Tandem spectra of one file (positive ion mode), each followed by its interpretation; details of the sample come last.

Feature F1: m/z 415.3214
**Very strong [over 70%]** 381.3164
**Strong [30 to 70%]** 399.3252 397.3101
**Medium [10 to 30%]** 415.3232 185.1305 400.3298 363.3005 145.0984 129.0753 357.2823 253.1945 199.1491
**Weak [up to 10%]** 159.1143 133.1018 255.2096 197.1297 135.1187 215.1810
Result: The ion is C27H43O3+. RT = 4.6 min

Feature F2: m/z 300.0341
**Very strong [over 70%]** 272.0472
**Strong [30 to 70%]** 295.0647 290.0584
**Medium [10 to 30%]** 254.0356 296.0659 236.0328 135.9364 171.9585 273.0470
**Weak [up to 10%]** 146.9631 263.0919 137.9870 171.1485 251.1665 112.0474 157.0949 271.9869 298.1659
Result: Not annotated. RT = 0.9 min

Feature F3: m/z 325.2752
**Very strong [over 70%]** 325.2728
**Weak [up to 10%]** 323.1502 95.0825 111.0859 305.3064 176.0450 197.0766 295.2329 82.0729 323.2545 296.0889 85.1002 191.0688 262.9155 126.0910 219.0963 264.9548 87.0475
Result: Tentative composition C20H37O3+. A better scan would help confirm this. RT = 6.6 min

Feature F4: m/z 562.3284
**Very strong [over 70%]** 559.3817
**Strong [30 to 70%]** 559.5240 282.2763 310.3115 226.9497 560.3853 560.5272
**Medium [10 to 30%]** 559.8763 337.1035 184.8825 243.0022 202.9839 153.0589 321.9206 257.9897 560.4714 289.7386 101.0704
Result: Fragments with one fitting formula: 101.0704 C4H9N2O+. RT = 9.2 min

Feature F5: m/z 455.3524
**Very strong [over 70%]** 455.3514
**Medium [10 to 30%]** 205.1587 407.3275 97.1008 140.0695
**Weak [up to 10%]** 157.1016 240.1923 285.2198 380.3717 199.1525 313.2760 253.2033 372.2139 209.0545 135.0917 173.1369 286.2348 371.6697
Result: The ion is C30H47O3+. RT = 5.1 min

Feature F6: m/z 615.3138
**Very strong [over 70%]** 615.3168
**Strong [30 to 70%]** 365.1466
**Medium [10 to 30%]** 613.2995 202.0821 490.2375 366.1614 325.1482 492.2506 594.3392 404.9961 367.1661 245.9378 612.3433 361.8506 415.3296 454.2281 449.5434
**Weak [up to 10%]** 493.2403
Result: Likely formula C33H44N4O6 ([M+Na]+, ion C33H44N4NaO6+). Likely class: Tetrapyrroles and derivatives. Another ion of the same compound would help confirm this. RT = 3.6 min.
Peak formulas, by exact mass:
  m/z 615.3168 C33H44N4NaO6+ precursor
  m/z 493.2403 C25H34N4NaO5+
  m/z 366.1614 C15H25N3NaO6+
  m/z 202.0821 C7H12N3O4+

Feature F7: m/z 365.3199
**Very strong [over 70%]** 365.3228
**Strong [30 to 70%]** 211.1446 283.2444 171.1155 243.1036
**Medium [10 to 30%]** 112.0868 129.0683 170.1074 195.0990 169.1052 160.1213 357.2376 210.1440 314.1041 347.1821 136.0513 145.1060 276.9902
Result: Unknown. RT = 5.9 min

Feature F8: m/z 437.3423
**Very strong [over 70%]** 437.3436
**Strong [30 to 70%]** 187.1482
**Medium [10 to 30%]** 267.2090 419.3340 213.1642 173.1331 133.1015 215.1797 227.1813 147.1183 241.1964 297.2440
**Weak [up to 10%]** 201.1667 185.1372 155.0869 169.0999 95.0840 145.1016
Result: Tentative composition C30H45O2+. RT = 5.1 min.
Peak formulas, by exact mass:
  m/z 437.3436 C30H45O2+ precursor
  m/z 419.3340 C30H43O+ loss of H2O
  m/z 267.2090 C20H27+
  m/z 241.1964 C18H25+
  m/z 227.1813 C17H23+
  m/z 215.1797 C16H23+
  m/z 213.1642 C16H21+
  m/z 187.1482 C14H19+
  m/z 173.1331 C13H17+
  m/z 145.1016 C11H13+
  m/z 133.1015 C10H13+

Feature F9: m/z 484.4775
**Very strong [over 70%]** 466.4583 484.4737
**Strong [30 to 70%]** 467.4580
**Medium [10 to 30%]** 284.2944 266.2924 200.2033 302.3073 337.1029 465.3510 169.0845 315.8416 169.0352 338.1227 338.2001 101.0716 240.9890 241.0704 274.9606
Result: Fragments with one fitting formula: 101.0716 C4H9N2O+. RT = 8.8 min

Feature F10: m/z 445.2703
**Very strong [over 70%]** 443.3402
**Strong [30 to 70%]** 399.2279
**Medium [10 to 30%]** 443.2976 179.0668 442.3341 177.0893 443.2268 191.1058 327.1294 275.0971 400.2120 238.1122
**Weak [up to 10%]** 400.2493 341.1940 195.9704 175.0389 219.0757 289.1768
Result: Losses from the precursor: C2H7N to 400.2120, C2H6O to 399.2279. RT = 10.1 min

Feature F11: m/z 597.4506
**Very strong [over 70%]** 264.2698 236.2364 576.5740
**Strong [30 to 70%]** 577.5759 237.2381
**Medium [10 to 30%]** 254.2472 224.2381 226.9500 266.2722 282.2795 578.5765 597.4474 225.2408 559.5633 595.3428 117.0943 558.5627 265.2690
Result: Tentative composition C36H62NaO5+. Another ion of the same compound would help confirm this. Much of the strong signal is not assigned to this ion. RT = 9.0 min

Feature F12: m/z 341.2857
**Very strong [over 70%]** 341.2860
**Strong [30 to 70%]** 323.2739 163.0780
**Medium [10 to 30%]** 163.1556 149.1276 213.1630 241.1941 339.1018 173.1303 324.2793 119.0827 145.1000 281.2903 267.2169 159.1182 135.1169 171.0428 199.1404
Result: Tentative composition C24H37O+. RT = 6.1 min

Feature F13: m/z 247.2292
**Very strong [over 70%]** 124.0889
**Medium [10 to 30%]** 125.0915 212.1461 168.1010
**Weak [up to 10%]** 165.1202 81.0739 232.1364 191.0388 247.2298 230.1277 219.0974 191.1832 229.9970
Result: Tentative composition C14H31O3+. Another ion of the same compound would help confirm this. RT = 6.8 min

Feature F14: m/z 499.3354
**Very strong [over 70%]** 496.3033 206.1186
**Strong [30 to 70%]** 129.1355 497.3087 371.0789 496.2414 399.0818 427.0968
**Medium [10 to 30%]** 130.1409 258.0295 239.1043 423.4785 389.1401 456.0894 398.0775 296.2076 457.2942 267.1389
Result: No confident match or formula. RT = 2.4 min

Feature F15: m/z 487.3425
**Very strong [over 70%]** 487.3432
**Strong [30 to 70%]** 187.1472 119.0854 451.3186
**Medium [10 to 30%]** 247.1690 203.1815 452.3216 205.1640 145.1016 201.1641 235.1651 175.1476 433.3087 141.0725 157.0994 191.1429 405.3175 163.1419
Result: The ion is C30H47O5+. RT = 4.3 min

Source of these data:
Sample origin: Homo sapiens
Instrument: impact
Preparation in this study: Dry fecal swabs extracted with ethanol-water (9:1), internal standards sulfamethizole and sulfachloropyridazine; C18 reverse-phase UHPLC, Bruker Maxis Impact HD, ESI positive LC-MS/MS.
Clinical group: healthy
Extract: ethanol-water (9:1)
Time: day 24
Material: feces
Method: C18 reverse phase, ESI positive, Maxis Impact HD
Dataset: Malawi Legume Study
